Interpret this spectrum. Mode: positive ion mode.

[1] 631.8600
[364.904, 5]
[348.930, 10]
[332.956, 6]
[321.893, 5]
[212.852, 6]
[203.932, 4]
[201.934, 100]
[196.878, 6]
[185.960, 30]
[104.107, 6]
Reads as inorganic or metal-containing ion. RT = 16 s

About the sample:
Sample origin: Mus musculus
Acquired on: Q Exactive
Study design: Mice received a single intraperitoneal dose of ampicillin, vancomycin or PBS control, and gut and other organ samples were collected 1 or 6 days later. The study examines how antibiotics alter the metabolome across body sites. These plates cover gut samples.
Sample metadata: material: ileum; method: reverse phase C18, positive ESI, Q Exactive; extract: methanol-water (1:1)
Title: ABX 3D Mouse Plates 1-16
MassIVE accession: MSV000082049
